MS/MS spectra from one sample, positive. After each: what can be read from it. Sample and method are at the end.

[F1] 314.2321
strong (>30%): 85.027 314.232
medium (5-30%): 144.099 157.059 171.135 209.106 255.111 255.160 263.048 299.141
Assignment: Tentative composition C17H32NO4+. Observed at 4.9 min.

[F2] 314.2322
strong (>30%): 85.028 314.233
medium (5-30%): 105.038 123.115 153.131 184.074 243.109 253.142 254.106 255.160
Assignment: Composition C17H32NO4+; not identified further. Observed at 5.0 min.

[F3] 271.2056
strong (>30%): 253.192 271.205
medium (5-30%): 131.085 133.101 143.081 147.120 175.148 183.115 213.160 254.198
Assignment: Composition C19H27O+; not identified further. Observed at 5.0 min.

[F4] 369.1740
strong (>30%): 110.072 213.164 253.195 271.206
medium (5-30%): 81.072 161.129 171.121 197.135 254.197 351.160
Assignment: Composition C19H29O5S+; not identified further. This scan alone may not settle the call. (p = 0.97). Observed at 5.0 min.
Assigned peaks: 271.206 C19H27O+; 213.164 C16H21+; 197.135 C12H21S+; 171.121 C10H19S+

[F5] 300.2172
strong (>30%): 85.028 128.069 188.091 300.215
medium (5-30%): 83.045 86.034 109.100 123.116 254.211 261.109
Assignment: Tentative composition C16H30NO4+. Observed at 5.0 min.

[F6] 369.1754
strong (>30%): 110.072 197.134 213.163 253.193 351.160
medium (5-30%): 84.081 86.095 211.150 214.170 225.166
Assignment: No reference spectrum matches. No confident formula. Fragments with one fitting formula: 84.081 C5H10N+. Observed at 5.0 min.

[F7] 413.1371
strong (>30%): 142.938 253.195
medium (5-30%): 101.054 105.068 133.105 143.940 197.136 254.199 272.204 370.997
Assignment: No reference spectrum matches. No confident formula. Observed at 5.0 min.

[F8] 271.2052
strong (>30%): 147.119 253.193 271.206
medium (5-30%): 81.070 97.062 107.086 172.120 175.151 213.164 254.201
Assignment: Composition C19H27O+; not identified further. Observed at 5.0 min.

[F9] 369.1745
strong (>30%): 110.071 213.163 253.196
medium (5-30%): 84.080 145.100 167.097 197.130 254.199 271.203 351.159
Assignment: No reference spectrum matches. No confident formula. Fragments with one fitting formula: 110.071 C5H8N3+. Observed at 5.0 min.

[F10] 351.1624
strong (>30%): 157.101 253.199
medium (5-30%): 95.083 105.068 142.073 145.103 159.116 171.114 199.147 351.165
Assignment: Tentative composition C19H27O4S+. Some main peaks are unassigned, so the spectrum may be mixed. Observed at 5.1 min.

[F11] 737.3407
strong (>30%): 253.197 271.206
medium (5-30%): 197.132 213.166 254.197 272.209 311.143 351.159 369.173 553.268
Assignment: Composition C38H57O10S2+; not identified further. Observed at 5.1 min.

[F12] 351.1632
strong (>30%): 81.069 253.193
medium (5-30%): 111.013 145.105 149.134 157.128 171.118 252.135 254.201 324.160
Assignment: Tentative composition C19H27O4S+. This scan alone may not settle the call. Some main peaks are unassigned, so the spectrum may be mixed. Observed at 5.1 min.

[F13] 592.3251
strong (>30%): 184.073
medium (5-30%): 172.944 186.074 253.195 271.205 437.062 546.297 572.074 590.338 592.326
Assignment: Ion C28H51NO10P+, likely [M+H]+ of C28H50NO10P; structure open. This scan alone may not settle the call. (p = 0.78). Observed at 5.1 min.
Candidates for C28H50NO10P [M+H]+, with the chance of each: 0.23 2-(prostaglandin E2)-glycero-3-phosphocholine, CCCCCC(O)C=CC1C(O)CC(=O)C1CC=CCCCC(=O)OC(CO)COP(=O)([O-])OCC[N+](C)(C)C; 0.22 2-(prostaglandin H2)-glycero-3-phosphocholine, CCCCCC(O)C=CC1C2CC(OO2)C1CC=CCCCC(=O)OC(CO)COP(=O)([O-])OCC[N+](C)(C)C; 0.55 something else
Assigned peaks: 592.326 C28H51NO10P+ (precursor); 271.205 C19H27O+; 253.195 C19H25+; 184.073 C5H15NO4P+

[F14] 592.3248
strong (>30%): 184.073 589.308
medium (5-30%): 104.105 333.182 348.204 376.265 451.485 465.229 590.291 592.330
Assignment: Tentative composition C28H51NO10P+. Observed at 5.1 min.

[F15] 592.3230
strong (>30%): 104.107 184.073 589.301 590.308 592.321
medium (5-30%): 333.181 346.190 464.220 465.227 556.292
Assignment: Tentative composition C28H51NO10P+. This scan alone may not settle the call. Observed at 5.2 min.

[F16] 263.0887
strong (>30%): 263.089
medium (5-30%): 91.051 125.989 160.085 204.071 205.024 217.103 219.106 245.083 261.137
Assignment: Tentative composition C12H16NaO5+. This scan alone may not settle the call. Observed at 5.2 min.

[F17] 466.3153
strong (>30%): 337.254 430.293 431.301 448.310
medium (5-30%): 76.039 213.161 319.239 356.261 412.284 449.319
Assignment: Composition C26H44NO6+; not identified further. Observed at 5.2 min.

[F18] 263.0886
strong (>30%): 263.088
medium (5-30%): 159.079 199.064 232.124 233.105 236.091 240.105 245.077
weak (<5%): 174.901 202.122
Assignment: Tentative composition C12H16NaO5+. This scan alone may not settle the call. Observed at 5.2 min.

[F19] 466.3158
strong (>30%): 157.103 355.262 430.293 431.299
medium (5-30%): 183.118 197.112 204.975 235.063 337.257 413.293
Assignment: Composition C26H44NO6+; not identified further. Observed at 5.2 min.

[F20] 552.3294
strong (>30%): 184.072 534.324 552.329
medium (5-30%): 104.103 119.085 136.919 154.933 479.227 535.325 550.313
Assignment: Tentative composition C26H51NO9P+. (p = 0.55). Observed at 5.2 min.
Assigned peaks: 552.329 C26H51NO9P+ (precursor); 184.072 C5H15NO4P+; 119.085 C9H11+

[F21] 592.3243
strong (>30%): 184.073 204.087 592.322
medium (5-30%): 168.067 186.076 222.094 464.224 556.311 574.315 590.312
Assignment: Ion C28H51NO10P+, likely [M+H]+ of C28H50NO10P; structure open. Observed at 5.2 min.

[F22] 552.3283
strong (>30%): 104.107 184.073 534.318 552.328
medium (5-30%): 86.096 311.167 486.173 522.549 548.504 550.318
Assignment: Composition C26H51NO9P+; not identified further. This scan alone may not settle the call. Observed at 5.2 min.

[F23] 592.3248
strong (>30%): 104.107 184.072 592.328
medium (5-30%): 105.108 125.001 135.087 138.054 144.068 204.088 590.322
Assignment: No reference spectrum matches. No confident formula. Fragments with one fitting formula: 104.107 C5H14NO+. Observed at 5.2 min.

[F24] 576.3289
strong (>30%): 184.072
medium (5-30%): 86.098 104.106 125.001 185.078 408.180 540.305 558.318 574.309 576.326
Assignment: Ion C28H51NO9P+, likely [M+H]+ of C28H50NO9P; structure open. (p = 0.80). Observed at 5.2 min.
Assigned peaks: 576.326 C28H51NO9P+ (precursor); 558.318 C28H49NO8P+; 184.072 C5H15NO4P+

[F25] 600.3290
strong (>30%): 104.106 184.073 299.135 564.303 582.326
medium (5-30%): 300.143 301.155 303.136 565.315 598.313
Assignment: Composition C30H51NO9P+; not identified further. Likely class: Glycerophospholipids. This scan alone may not settle the call. (p = 0.97). Observed at 5.2 min.
Assigned peaks: 565.315 C30H48NO7P+•; 303.136 C14H24O5P+; 300.143 C14H22NO6+; 299.135 C14H21NO6+•; 184.073 C5H15NO4P+; 104.106 C5H14NO+

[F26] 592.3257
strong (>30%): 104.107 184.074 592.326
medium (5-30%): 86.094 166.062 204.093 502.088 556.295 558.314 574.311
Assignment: Ion C28H51NO10P+, likely [M+H]+ of C28H50NO10P; structure open. This scan alone may not settle the call. (p = 0.88). Observed at 5.2 min.
Candidates for C28H50NO10P [M+H]+, with the chance of each: 0.22 2-(prostaglandin E2)-glycero-3-phosphocholine, CCCCCC(O)C=CC1C(O)CC(=O)C1CC=CCCCC(=O)OC(CO)COP(=O)([O-])OCC[N+](C)(C)C; 0.21 2-(prostaglandin H2)-glycero-3-phosphocholine, CCCCCC(O)C=CC1C2CC(OO2)C1CC=CCCCC(=O)OC(CO)COP(=O)([O-])OCC[N+](C)(C)C; 0.57 something else
Assigned peaks: 592.326 C28H51NO10P+ (precursor); 184.074 C5H15NO4P+; 166.062 C5H13NO3P+; 104.107 C5H14NO+

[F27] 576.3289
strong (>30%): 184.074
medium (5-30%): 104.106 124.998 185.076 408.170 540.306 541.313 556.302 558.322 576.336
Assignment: Ion C28H51NO9P+, likely [M+H]+ of C28H50NO9P; structure open. (p = 0.78). Observed at 5.3 min.
Assigned peaks: 576.336 C28H51NO9P+ (precursor); 540.306 C28H47NO7P+; 184.074 C12H10NO+; 104.106 C5H14NO+

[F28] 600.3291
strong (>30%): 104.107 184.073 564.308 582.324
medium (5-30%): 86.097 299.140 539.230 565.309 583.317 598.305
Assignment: Composition C30H51NO9P+; not identified further. Likely class: Glycerophospholipids. This scan alone may not settle the call. (p = 0.97). Observed at 5.3 min.
Assigned peaks: 564.308 C30H47NO7P+; 299.140 C15H24O4P+; 184.073 C5H15NO4P+; 104.107 C5H14NO+; 86.097 C5H12N+

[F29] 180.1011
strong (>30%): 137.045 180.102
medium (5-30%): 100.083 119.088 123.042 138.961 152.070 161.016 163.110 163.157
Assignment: Composition C10H14NO2+; not identified further. This scan alone may not settle the call. Some main peaks are unassigned, so the spectrum may be mixed. Observed at 5.3 min.

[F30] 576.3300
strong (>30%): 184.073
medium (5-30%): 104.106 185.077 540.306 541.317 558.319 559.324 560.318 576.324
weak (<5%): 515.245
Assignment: A weak lead: LPC 20:4;O2, C28H50NO9P, [M+H]+. (p = 0.68). Observed at 5.3 min.
Assigned peaks: 576.324 C28H51NO9P+ (precursor); 558.319 C28H49NO8P+; 541.317 C28H48NO7P+•; 540.306 C28H47NO7P+; 184.073 C5H15NO4P+; 104.106 C5H14NO+

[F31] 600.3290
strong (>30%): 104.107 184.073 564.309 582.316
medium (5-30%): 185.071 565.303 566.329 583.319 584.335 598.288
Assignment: Probably PC 22:5;O, C30H50NO9P, as [M+H]+. (p = 0.73). Observed at 5.3 min.
Assigned peaks: 564.309 C30H47NO7P+; 184.073 C5H15NO4P+; 104.107 C5H14NO+

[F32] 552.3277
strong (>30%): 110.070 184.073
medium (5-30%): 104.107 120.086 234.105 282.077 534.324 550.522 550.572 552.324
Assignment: A weak lead: LPC 18:2;O2, C26H50NO9P, [M+H]+. This scan alone may not settle the call. (p = 0.69). Observed at 5.3 min.
Assigned peaks: 552.324 C26H51NO9P+ (precursor); 184.073 C5H15NO4P+; 104.107 C5H14NO+

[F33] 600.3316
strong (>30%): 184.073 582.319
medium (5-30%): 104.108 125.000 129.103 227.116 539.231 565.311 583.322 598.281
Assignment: A weak lead: LPC 22:6;O2, C30H50NO9P, [M+H]+. This scan alone may not settle the call. (p = 0.58). Observed at 5.3 min.
Assigned peaks: 582.319 C30H49NO8P+; 184.073 C5H15NO4P+; 125.000 C2H6O4P+

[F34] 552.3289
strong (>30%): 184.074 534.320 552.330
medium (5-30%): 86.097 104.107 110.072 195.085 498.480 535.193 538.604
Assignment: Composition C26H51NO9P+; not identified further. Observed at 5.3 min.

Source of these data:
Organism or sample type: Homo sapiens
Mass spectrometer: maXis 4G
Preparation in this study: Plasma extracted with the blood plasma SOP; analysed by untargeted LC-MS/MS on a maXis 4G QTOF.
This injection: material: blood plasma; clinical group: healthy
Data set: Nobel twin study blood plasma
